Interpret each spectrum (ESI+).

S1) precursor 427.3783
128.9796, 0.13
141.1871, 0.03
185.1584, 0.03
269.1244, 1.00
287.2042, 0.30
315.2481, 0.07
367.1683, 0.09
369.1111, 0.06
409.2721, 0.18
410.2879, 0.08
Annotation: The ion is C26H51O4+. This scan alone may not settle the call. Some main peaks are unassigned, so the spectrum may be mixed. Retention 87.8 min.

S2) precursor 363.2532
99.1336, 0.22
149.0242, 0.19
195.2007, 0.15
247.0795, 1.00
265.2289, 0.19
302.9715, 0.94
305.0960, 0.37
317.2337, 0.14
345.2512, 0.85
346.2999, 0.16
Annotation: Best ion formula, uncertain: C22H35O4+. Some main peaks are unassigned, so the spectrum may be mixed. Retention 86.8 min.

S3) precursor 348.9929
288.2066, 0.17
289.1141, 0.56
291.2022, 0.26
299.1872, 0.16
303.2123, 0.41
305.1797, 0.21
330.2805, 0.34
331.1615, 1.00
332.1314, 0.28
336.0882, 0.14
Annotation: Reads as inorganic or metal-containing ion. This scan alone may not settle the call. Retention 87.2 min.

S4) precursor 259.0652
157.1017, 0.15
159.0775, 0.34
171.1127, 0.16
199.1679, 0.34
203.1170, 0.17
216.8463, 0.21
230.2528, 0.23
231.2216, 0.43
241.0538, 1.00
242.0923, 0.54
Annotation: Losses from the precursor: H2O to 241.0538. No confident formula. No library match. Retention 87.9 min.

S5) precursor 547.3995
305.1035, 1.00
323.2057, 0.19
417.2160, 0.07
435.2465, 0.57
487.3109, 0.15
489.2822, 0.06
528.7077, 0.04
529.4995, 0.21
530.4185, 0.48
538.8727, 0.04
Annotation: The ion is C33H55O6+. This scan alone may not settle the call. Some main peaks are unassigned, so the spectrum may be mixed. Retention 86.6 min.

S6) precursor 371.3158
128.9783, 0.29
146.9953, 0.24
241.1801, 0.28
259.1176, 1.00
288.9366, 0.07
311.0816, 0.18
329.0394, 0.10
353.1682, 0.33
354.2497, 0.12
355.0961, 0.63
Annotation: The ion is C22H43O4+. This scan alone may not settle the call. Some main peaks are unassigned, so the spectrum may be mixed. Retention 86.7 min.

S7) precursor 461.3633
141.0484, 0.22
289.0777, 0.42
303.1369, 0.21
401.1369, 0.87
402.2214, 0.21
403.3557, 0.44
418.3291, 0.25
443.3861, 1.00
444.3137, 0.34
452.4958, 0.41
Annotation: Best ion formula, uncertain: C29H49O4+. This scan alone may not settle the call. Retention 86.9 min.

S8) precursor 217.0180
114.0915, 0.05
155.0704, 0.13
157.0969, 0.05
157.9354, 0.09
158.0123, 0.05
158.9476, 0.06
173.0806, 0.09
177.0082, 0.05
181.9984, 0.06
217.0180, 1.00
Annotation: No confident formula. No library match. Retention 88.1 min.

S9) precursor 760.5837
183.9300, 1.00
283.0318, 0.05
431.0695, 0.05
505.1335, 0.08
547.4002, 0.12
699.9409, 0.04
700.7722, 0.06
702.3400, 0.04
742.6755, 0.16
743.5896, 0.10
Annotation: Best ion formula, uncertain: C42H83NO8P+. Some main peaks are unassigned, so the spectrum may be mixed. Retention 88.2 min.

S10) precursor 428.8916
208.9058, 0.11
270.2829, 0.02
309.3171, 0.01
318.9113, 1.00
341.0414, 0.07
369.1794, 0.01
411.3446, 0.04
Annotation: The ion is C9H16Cl6O4P+. This scan alone may not settle the call. Retention 87.5 min.

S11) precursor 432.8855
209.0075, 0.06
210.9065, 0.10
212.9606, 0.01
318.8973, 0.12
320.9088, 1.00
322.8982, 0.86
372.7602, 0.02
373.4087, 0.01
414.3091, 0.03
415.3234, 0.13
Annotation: Reads as inorganic or metal-containing ion. This scan alone may not settle the call. Retention 87.1 min.

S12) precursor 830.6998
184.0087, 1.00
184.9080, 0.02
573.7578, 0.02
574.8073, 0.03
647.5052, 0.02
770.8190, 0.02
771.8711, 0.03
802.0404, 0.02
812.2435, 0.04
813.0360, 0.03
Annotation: Best ion formula, uncertain: C48H97NO7P+. This scan alone may not settle the call. Retention 87.2 min.

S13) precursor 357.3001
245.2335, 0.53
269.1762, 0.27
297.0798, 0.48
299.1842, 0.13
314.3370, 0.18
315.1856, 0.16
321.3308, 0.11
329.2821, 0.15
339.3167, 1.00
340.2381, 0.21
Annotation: Best ion formula, uncertain: C21H41O4+. This scan alone may not settle the call. Retention 88.3 min.

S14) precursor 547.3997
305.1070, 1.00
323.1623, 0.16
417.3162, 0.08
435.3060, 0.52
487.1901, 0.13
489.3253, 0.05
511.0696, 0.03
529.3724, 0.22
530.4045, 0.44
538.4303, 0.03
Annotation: The ion is C33H55O6+. This scan alone may not settle the call. Some main peaks are unassigned, so the spectrum may be mixed. Retention 87.7 min.

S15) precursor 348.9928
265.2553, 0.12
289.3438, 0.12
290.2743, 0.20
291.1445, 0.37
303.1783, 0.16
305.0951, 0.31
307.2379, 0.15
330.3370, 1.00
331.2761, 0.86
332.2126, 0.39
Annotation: Reads as inorganic or metal-containing ion. This scan alone may not settle the call. Retention 88.2 min.

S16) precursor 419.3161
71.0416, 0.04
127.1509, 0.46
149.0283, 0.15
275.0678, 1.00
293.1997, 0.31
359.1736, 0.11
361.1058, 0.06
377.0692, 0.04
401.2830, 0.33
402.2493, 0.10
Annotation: Best ion formula, uncertain: C26H43O4+. This scan alone may not settle the call. Some main peaks are unassigned, so the spectrum may be mixed. Retention 87.0 min.

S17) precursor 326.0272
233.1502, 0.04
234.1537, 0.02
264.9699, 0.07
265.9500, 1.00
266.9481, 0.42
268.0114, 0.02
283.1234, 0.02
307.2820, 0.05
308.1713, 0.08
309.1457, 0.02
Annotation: Reads as inorganic or metal-containing ion. This scan alone may not settle the call. Retention 86.9 min.

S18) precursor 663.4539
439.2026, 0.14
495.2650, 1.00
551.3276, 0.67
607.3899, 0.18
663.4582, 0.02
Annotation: [M+H]+ of C42H63O4P, probably Tris(2,4-di-tert-butylphenyl)phosphate, CC(C)(C)c1ccc(OP(=O)(Oc2ccc(C(C)(C)C)cc2C(C)(C)C)Oc2ccc(C(C)(C)C)cc2C(C)(C)C)c(C(C)(C)C)c1. Retention 87.7 min.
Possible structures for C42H63O4P [M+H]+ (probability): Tris(2,4-di-tert-butylphenyl)phosphate, CC(C)(C)c1ccc(OP(=O)(Oc2ccc(C(C)(C)C)cc2C(C)(C)C)Oc2ccc(C(C)(C)C)cc2C(C)(C)C)c(C(C)(C)C)c1, p=0.80 | tris(3,5-ditert-butylphenyl) phosphate, CC(C)(C)c1cc(OP(=O)(Oc2cc(C(C)(C)C)cc(C(C)(C)C)c2)Oc2cc(C(C)(C)C)cc(C(C)(C)C)c2)cc(C(C)(C)C)c1, p=0.04 | none of these, p=0.16
Assigned peaks: 663.4582 C42H64O4P+ precursor | 607.3899 C38H56O4P+ (C4H8 lost) | 551.3276 C34H48O4P+ | 495.2650 C30H40O4P+ | 439.2026 C26H32O4P+

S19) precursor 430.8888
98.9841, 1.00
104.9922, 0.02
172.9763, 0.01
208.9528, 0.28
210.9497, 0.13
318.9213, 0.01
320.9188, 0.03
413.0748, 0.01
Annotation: Reads as inorganic or metal-containing ion. Retention 87.4 min.

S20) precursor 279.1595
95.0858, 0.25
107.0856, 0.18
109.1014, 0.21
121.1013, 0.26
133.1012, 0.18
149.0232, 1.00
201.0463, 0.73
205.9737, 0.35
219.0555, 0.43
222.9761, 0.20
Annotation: Tentatively Dibutyl phthalate, CCCCOC(=O)c1ccccc1C(=O)OCCCC or a related isomer (C16H22O4, [M+H]+). Class: Benzene and substituted derivatives. Retention 88.2 min.
Possible structures for C16H22O4 [M+H]+ (probability): Dibutyl phthalate, CCCCOC(=O)c1ccccc1C(=O)OCCCC, p=0.09 | Octyl hydrogen phthalate, CCCCCCCCOC(=O)c1ccccc1C(=O)O, p=0.04 | none of these, p=0.87
Assigned peaks: 149.0232 C8H5O3+ | 133.1012 C10H13+ | 121.1013 C9H13+ | 109.1014 C8H13+ | 107.0856 C8H11+ | 95.0858 C7H11+

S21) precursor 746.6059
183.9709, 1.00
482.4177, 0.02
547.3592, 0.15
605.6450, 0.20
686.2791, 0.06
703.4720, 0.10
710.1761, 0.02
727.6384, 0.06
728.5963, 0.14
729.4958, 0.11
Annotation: Best ion formula, uncertain: C42H85NO7P+. Some main peaks are unassigned, so the spectrum may be mixed. Retention 86.6 min.

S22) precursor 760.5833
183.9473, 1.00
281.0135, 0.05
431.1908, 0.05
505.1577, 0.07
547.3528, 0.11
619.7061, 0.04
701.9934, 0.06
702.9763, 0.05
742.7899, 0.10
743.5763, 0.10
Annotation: Best ion formula, uncertain: C42H83NO8P+. This scan alone may not settle the call. Some main peaks are unassigned, so the spectrum may be mixed. Retention 87.1 min.

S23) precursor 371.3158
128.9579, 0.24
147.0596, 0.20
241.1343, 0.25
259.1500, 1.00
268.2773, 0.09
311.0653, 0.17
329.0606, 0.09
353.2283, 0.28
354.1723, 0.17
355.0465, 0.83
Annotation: The ion is C22H43O4+. This scan alone may not settle the call. Some main peaks are unassigned, so the spectrum may be mixed. Retention 87.8 min.

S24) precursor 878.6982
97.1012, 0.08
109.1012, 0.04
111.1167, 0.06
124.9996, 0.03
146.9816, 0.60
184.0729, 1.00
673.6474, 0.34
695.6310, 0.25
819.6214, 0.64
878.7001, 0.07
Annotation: Small ions: 111.1167 C8H15+, 97.1012 C7H13+. No confident formula. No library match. Retention 87.0 min.

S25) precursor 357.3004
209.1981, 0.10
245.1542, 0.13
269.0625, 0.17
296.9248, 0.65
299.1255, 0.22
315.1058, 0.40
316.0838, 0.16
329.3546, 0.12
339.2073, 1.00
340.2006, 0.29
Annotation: Best ion formula, uncertain: C21H41O4+. This scan alone may not settle the call. Retention 87.2 min.

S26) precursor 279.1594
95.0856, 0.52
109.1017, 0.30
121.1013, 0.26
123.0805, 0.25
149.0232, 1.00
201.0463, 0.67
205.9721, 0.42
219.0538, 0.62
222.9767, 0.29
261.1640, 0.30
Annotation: Ion C16H23O4+, likely [M+H]+ of C16H22O4; structure open. Retention 87.1 min.

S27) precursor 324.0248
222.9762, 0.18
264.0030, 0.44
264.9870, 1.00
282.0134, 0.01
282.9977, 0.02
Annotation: Losses from the precursor: C2H4O2 to 264.0030. Candidate ion formulas, none certain: C8H16KNO8P+, score 0.13. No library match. Retention 86.6 min.

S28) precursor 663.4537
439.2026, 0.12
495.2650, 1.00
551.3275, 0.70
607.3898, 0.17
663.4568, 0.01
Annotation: [M+H]+ of C42H63O4P, probably Tris(2,4-di-tert-butylphenyl)phosphate, CC(C)(C)c1ccc(OP(=O)(Oc2ccc(C(C)(C)C)cc2C(C)(C)C)Oc2ccc(C(C)(C)C)cc2C(C)(C)C)c(C(C)(C)C)c1. Class: Organic phosphoric acids and derivatives. Retention 86.7 min.
Possible structures for C42H63O4P [M+H]+ (probability): Tris(2,4-di-tert-butylphenyl)phosphate, CC(C)(C)c1ccc(OP(=O)(Oc2ccc(C(C)(C)C)cc2C(C)(C)C)Oc2ccc(C(C)(C)C)cc2C(C)(C)C)c(C(C)(C)C)c1, p=0.80 | tris(3,5-ditert-butylphenyl) phosphate, CC(C)(C)c1cc(OP(=O)(Oc2cc(C(C)(C)C)cc(C(C)(C)C)c2)Oc2cc(C(C)(C)C)cc(C(C)(C)C)c2)cc(C(C)(C)C)c1, p=0.04 | none of these, p=0.16
Assigned peaks: 663.4568 C42H64O4P+ precursor | 607.3898 C38H56O4P+ (C4H8 lost) | 551.3275 C34H48O4P+ | 495.2650 C30H40O4P+ | 439.2026 C26H32O4P+

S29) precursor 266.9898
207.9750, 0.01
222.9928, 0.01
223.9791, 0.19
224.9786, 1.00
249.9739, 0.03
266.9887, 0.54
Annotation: Reads as inorganic or metal-containing ion. Retention 87.3 min.

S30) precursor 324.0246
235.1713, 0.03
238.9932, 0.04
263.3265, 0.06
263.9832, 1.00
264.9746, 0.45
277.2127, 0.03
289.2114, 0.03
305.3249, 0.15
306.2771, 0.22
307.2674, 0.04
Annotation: Reads as inorganic or metal-containing ion. This scan alone may not settle the call. Retention 87.6 min.

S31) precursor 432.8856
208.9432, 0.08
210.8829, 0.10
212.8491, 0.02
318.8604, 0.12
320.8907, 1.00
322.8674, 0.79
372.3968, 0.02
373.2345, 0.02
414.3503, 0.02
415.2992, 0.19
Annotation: Reads as inorganic or metal-containing ion. This scan alone may not settle the call. Retention 88.2 min.

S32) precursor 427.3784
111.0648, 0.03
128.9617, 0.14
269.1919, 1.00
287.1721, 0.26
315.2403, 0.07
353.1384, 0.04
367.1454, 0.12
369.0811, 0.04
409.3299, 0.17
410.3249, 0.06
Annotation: The ion is C26H51O4+. This scan alone may not settle the call. Some main peaks are unassigned, so the spectrum may be mixed. Retention 86.7 min.

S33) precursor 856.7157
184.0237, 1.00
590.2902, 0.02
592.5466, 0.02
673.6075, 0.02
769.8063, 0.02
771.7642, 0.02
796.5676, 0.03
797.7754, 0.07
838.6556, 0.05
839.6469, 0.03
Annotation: Best ion formula, uncertain: C50H99NO7P+. This scan alone may not settle the call. Retention 87.8 min.

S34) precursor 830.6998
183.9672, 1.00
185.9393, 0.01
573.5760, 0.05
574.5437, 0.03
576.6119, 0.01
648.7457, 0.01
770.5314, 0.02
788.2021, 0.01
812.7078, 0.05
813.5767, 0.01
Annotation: Best ion formula, uncertain: C48H97NO7P+. This scan alone may not settle the call. Some main peaks are unassigned, so the spectrum may be mixed. Retention 88.3 min.

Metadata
Organism: Homo sapiens
Instrument: LTQ Orbitrap Velos
Material: cultured lung cells, lipid extract
Treatment: pandemic H1N1 influenza virus (Cal04)
Method: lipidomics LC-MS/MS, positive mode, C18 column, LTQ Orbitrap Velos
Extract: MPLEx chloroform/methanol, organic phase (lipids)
Strain: Calu-3
Time: 0 h
Project: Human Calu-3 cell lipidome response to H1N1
Tags: omics, lipidomics, H7N9
